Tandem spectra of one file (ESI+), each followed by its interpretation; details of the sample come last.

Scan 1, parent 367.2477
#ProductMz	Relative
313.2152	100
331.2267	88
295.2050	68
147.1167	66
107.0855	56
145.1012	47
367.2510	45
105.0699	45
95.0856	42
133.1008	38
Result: Mass differences fit 2 H2O to 331.2267, 3 H2O to 313.2152. Small ions: 147.1167 C11H15+, 145.1012 C11H13+, 133.1008 C10H13+, 107.0855 C8H11+, 105.0699 C8H9+, 95.0856 C7H11+. It comes off at 2.8 min.

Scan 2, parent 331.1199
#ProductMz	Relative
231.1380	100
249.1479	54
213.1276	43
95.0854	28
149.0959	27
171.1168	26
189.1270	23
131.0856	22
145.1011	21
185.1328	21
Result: Small ions: 171.1168 C13H15+, 149.0959 C10H13O+, 145.1011 C11H13+, 131.0856 C10H11+, 95.0854 C7H11+. Ranked ion formulas (unconfirmed): C15H23O6S+ (89% of fragment height). It comes off at 2.8 min.

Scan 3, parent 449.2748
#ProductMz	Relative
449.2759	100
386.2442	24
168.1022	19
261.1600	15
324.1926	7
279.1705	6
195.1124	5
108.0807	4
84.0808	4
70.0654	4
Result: Tentative composition C23H37N4O5+. This scan alone may not settle the call. It comes off at 2.9 min.
Peaks:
  m/z 449.2759 C23H37N4O5+ precursor
  m/z 386.2442 C22H32N3O3+ (loss of CH5NO2)
  m/z 324.1926 C16H26N3O4+
  m/z 279.1705 C15H23N2O3+
  m/z 261.1600 C15H21N2O2+
  m/z 195.1124 C10H15N2O2+
  m/z 168.1022 C9H14NO2+
  m/z 108.0807 C7H10N+
  m/z 84.0808 C5H10N+
  m/z 70.0654 C4H8N+

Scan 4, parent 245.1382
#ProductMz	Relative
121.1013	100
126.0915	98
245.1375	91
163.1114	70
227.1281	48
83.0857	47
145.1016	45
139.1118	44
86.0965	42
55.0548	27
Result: Mass differences fit H2O to 227.1281, C6H10O5 to 83.0857. Small ions: 145.1016 C11H13+, 139.1118 C9H15O+, 126.0915 C7H12NO+, 121.1013 C9H13+, 86.0965 C5H12N+, 83.0857 C6H11+, 55.0548 C4H7+. Often a marker: 86.0965 (leucine or isoleucine immonium); isomers are possible. It comes off at 2.9 min.

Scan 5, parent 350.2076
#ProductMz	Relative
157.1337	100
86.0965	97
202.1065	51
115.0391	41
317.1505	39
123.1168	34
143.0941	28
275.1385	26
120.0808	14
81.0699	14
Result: Tentatively Ile-Ala-Phe, CCC(C)C(N)C(=O)NC(C)C(=O)NC(Cc1ccccc1)C(=O)O or a related isomer (C18H27N3O4, [M+H]+). Class: Polypeptides. This scan alone may not settle the call. It comes off at 2.9 min.
Peaks:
  m/z 275.1385 C15H19N2O3+ (loss of C3H9NO)
  m/z 202.1065 C9H16NO4+
  m/z 157.1337 C8H17N2O+
  m/z 123.1168 C9H15+
  m/z 120.0808 C8H10N+
  m/z 115.0391 C5H7O3+
  m/z 86.0965 C5H12N+
  m/z 81.0699 C6H9+
Possible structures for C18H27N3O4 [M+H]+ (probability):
  Ile-Ala-Phe, CCC(C)C(N)C(=O)NC(C)C(=O)NC(Cc1ccccc1)C(=O)O (62%)
  Leu-Ala-Phe, CC(C)CC(N)C(=O)NC(C)C(=O)NC(Cc1ccccc1)C(=O)O (5%)
  other (33%)

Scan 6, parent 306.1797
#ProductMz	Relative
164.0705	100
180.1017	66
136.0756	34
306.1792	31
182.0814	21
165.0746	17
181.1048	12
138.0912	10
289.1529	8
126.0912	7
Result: Tentative composition C16H24N3O3+. This scan alone may not settle the call. It comes off at 2.9 min.
Peaks:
  m/z 306.1792 C16H24N3O3+ precursor
  m/z 182.0814 C9H12NO3+
  m/z 180.1017 C10H14NO2+
  m/z 164.0705 C9H10NO2+
  m/z 138.0912 C8H12NO+
  m/z 136.0756 C8H10NO+
  m/z 126.0912 C7H12NO+

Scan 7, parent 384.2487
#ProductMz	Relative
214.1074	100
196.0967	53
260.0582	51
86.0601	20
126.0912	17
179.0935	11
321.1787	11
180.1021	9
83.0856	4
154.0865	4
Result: Small ions: 126.0912 C7H12NO+, 86.0601 C4H8NO+. It comes off at 2.9 min.

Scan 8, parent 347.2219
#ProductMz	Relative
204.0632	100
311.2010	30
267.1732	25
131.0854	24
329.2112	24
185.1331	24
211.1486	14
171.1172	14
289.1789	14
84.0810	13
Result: Mass differences fit H2O to 329.2112, 2 H2O to 311.2010. Small ions: 171.1172 C13H15+, 131.0854 C10H11+, 84.0810 C5H10N+. It comes off at 2.9 min.

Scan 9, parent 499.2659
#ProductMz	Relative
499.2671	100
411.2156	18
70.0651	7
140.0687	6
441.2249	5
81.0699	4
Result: Small ions: 81.0699 C6H9+, 70.0651 C4H8N+. Often a marker: 70.0651 (proline immonium); isomers are possible. It comes off at 2.9 min.

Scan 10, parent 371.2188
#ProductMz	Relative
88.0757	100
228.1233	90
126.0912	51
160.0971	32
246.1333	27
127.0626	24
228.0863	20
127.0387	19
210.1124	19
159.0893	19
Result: The ion is C21H32NaO4+. This ion alone may not settle the call. Some main peaks are unassigned, so the spectrum may be mixed. It comes off at 3.0 min.

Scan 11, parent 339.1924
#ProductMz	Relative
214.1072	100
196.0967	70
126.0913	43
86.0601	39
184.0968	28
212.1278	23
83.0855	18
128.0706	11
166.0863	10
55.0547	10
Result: Tentative composition C20H28NaO3+. The call may need more than this one scan. Some main peaks are unassigned, so the spectrum may be mixed. It comes off at 3.0 min.

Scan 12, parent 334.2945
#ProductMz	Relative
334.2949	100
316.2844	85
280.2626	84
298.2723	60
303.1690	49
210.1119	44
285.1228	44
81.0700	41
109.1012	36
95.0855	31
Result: Tentative composition C18H40NO4+. It comes off at 3.0 min.
Peaks:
  m/z 334.2949 C18H40NO4+ precursor
  m/z 316.2844 C18H38NO3+ (loss of H2O)
  m/z 280.2626 C18H34NO+ (loss of 3 H2O)
  m/z 109.1012 C8H13+
  m/z 95.0855 C7H11+
  m/z 81.0700 C6H9+

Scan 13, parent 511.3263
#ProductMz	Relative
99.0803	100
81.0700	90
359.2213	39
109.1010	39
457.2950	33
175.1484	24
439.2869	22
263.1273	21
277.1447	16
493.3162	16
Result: Likely formula C28H46O8 ([M+H]+, ion C28H47O8+). It comes off at 3.0 min.
Peaks:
  m/z 493.3162 C28H45O7+ (loss of H2O)
  m/z 457.2950 C28H41O5+ (loss of 3 H2O)
  m/z 263.1273 C15H19O4+
  m/z 175.1484 C13H19+
  m/z 109.1010 C8H13+
  m/z 99.0803 C6H11O+
  m/z 81.0700 C6H9+

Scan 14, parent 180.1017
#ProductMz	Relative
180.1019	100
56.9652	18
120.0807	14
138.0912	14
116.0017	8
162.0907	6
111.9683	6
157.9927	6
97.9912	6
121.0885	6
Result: The ion is C10H14NO2+. Possibly formed in the source. It comes off at 3.0 min.

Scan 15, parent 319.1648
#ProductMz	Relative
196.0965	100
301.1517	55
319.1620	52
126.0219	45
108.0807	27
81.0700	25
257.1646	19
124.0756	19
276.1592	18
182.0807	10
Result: Mass differences fit HNCO to 276.1592. Small ions: 124.0756 C7H10NO+, 108.0807 C7H10N+, 81.0700 C6H9+. It comes off at 3.0 min.

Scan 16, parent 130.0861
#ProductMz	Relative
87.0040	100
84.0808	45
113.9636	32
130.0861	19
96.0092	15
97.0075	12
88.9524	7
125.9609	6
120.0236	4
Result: Likely formula C6H11NO2 ([M+H]+, ion C6H12NO2+). Some main peaks are unassigned, so the spectrum may be mixed. It comes off at 3.1 min.

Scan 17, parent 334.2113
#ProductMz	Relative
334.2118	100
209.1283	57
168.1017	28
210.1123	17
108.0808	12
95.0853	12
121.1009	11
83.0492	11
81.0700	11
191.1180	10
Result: Tentative composition C18H28N3O3+. This ion alone may not settle the call. It comes off at 3.1 min.
Peaks:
  m/z 334.2118 C18H28N3O3+ precursor
  m/z 210.1123 C11H16NO3+
  m/z 209.1283 C11H17N2O2+
  m/z 191.1180 C11H15N2O+
  m/z 168.1017 C9H14NO2+
  m/z 121.1009 C9H13+
  m/z 108.0808 C7H10N+
  m/z 95.0853 C7H11+
  m/z 83.0492 C5H7O+
  m/z 81.0700 C6H9+

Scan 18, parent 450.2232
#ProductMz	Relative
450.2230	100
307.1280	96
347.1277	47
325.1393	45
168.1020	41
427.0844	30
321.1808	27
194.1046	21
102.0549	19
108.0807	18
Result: Mass differences fit C5H7NO3 to 321.1808. Ranked ion formulas (unconfirmed): C22H32N3O7+ (90% of fragment height). If right, neutral C22H31N3O7, [M+H]+. If C22H32N3O7+: assigned ions: 325.1393 C15H21N2O6+, 321.1808 C17H25N2O4+, 307.1280 C15H19N2O5+, 168.1020 C9H14NO2+, 108.0807 C7H10N+, 102.0549 C4H8NO2+. It comes off at 3.1 min.

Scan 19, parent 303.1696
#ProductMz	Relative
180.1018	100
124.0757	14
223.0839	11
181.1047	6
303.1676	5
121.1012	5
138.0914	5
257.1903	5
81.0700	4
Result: Tentative composition C17H23N2O3+. It comes off at 3.1 min.
Peaks:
  m/z 303.1676 C17H23N2O3+ precursor
  m/z 180.1018 C10H14NO2+
  m/z 138.0914 C8H12NO+
  m/z 124.0757 C7H10NO+
  m/z 121.1012 C9H13+
  m/z 81.0700 C6H9+

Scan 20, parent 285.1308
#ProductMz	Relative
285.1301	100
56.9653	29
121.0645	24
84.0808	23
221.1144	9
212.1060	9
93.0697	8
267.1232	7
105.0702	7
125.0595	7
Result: Mass differences fit CH2O2 + H2O to 221.1144. Small ions: 121.0645 C8H9O+, 105.0702 C8H9+, 93.0697 C7H9+, 84.0808 C5H10N+. Often a marker: 84.0808 (lysine or pipecolate immonium); isomers are possible. It comes off at 3.1 min.

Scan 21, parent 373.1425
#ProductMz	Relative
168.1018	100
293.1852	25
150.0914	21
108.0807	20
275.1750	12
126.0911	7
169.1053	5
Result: Mass differences fit SO3 to 293.1852. Ranked ion formulas (unconfirmed): C16H25N2O6S+ (88% of fragment height). If right, neutral C16H24N2O6S, [M+H]+. If C16H25N2O6S+: fragment formulas: 293.1852 C16H25N2O3+, 275.1750 C16H23N2O2+, 168.1018 C9H14NO2+, 150.0914 C9H12NO+, 126.0911 C7H12NO+, 108.0807 C7H10N+. It comes off at 3.1 min.

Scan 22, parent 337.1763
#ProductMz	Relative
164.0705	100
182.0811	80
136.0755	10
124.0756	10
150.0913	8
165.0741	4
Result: Likely formula C17H24N2O5 ([M+H]+, ion C17H25N2O5+). This scan alone may not settle the call. It comes off at 3.1 min.
Peaks:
  m/z 182.0811 C9H12NO3+
  m/z 164.0705 C9H10NO2+
  m/z 150.0913 C9H12NO+
  m/z 136.0755 C8H10NO+
  m/z 124.0756 C7H10NO+

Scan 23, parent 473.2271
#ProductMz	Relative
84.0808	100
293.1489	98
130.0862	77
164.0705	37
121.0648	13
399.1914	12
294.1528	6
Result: Ranked ion formulas (unconfirmed): C25H33N2O7+ (88% of fragment height). If C25H33N2O7+: assigned ions: 399.1914 C22H27N2O5+, 293.1489 C15H21N2O4+, 164.0705 C9H10NO2+, 130.0862 C6H12NO2+, 121.0648 C8H9O+, 84.0808 C5H10N+. It comes off at 3.2 min.

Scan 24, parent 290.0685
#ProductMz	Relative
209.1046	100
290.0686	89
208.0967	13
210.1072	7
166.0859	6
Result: Ranked ion formulas (unconfirmed): C11H16NO6S+ (76% of fragment height). If right, neutral C11H15NO6S, [M+H]+. If C11H16NO6S+: assigned ions: 208.0967 C11H14NO3+, 166.0859 C9H12NO2+. It comes off at 3.2 min.

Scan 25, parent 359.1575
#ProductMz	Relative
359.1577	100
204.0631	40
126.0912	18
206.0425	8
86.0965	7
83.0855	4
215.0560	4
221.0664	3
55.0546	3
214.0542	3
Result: Tentative composition C17H24N2NaO5+. It comes off at 3.2 min.
Peaks:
  m/z 359.1577 C17H24N2NaO5+ precursor
  m/z 206.0425 C8H9NNaO4+
  m/z 204.0631 C9H11NNaO3+
  m/z 126.0912 C7H12NO+
  m/z 86.0965 C5H12N+
  m/z 83.0855 C6H11+
  m/z 55.0546 C4H7+

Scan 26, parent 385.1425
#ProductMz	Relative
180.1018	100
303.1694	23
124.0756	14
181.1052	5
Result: Small ions: 124.0756 C7H10NO+. Ranked ion formulas (unconfirmed): C17H25N2O6S+ (84% of fragment height). It comes off at 3.2 min.

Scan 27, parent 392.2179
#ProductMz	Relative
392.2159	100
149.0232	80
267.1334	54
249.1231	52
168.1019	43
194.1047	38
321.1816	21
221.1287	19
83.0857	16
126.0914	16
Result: Tentative composition C20H30N3O5+. It comes off at 3.2 min.
Peaks:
  m/z 392.2159 C20H30N3O5+ precursor
  m/z 321.1816 C17H25N2O4+ (loss of C3H5NO)
  m/z 267.1334 C13H19N2O4+
  m/z 249.1231 C13H17N2O3+
  m/z 221.1287 C12H17N2O2+
  m/z 194.1047 C10H14N2O2+•
  m/z 168.1019 C9H14NO2+
  m/z 149.0232 C8H5O3+
  m/z 126.0914 C7H12NO+
  m/z 83.0857 C6H11+

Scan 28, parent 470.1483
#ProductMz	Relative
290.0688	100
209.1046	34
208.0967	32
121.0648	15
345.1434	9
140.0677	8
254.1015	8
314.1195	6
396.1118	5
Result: Tentative composition C22H24N5O5S+. It comes off at 3.2 min.
Peaks:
  m/z 396.1118 C19H18N5O3S+ (loss of C3H6O2)
  m/z 345.1434 C18H21N2O5+
  m/z 254.1015 C12H16NO5+
  m/z 209.1046 C11H15NO3+•
  m/z 208.0967 C11H14NO3+
  m/z 121.0648 C8H9O+
Possible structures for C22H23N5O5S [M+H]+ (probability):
  Cc1cc(N(C)CCC(=O)OCCOc2ccccc2)ccc1N=Nc1ncc([N+](=O)[O-])s1 (22%)
  other (78%)

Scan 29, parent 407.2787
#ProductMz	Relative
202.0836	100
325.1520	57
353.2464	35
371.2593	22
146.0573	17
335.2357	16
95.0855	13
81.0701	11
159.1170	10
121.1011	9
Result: Likely formula C24H38O5 ([M+H]+, ion C24H39O5+). Class: Steroids and steroid derivatives. This scan alone may not settle the call. It comes off at 3.2 min.
Peaks:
  m/z 371.2593 C24H35O3+ (loss of 2 H2O)
  m/z 353.2464 C24H33O2+ (loss of 3 H2O)
  m/z 335.2357 C24H31O+ (loss of H8O4)
  m/z 159.1170 C12H15+
  m/z 121.1011 C9H13+
  m/z 95.0855 C7H11+
  m/z 81.0701 C6H9+
Possible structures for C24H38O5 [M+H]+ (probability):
  7-Ketodeoxycholic acid, CC(CCC(=O)O)C1CCC2C3C(=O)CC4CC(O)CCC4(C)C3CC(O)C12C (7%)
  2beta,3beta-Dihydroxy-6-oxo-5alpha-cholan-24-oic Acid, CC(CCC(=O)O)C1CCC2C3CC(=O)C4CC(O)C(O)CC4(C)C3CCC12C (6%)
  CC(CCC(=O)O)C1CCC2C(CC=O)C(C3(C)CCC(O)CC3=O)CCC12C (6%)
  CC(CCC(=O)O)C1CCC2C3C(=O)C(O)C4CC(O)CCC4(C)C3CCC12C (5%)
  CC(CCC(=O)O)C1CCC2C3C(O)CC4CC(O)CCC4(C)C3C(=O)CC12C (4%)
  other (72%)

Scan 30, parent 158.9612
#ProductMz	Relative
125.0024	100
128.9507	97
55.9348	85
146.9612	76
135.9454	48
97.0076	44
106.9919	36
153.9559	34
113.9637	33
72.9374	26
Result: Reads as inorganic or metal-containing ion. It comes off at 3.2 min.

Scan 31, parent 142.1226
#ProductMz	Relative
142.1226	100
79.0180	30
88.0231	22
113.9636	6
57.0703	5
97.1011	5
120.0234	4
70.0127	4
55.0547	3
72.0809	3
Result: Tentative composition C8H16NO+. The call may need more than this one scan. It comes off at 3.2 min.

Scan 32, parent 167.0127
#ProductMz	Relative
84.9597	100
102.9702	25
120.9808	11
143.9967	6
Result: Reads as inorganic or metal-containing ion. It comes off at 3.2 min.

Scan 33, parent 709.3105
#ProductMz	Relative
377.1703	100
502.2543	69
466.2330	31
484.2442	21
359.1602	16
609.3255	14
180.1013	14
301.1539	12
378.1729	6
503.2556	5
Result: Ranked ion formulas (unconfirmed): C41H45N2O9+ (90% of fragment height). It comes off at 3.2 min.

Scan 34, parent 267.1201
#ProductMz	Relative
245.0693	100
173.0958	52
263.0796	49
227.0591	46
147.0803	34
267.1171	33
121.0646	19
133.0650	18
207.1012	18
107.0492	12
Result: Tentative composition C12H20NaO5+. This ion alone may not settle the call. Some main peaks are unassigned, so the spectrum may be mixed. It comes off at 3.2 min.

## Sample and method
Source: Rattus norvegicus
Acquired on: maXis
Study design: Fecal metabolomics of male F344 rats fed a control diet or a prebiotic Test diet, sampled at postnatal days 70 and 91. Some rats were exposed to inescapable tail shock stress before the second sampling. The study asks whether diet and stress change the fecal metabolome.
Sample: material: feces; method: C18 reverse-phase LC-MS/MS, positive polarity
Title: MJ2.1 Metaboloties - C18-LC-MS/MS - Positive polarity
Tags: MJ2.1 metabolites
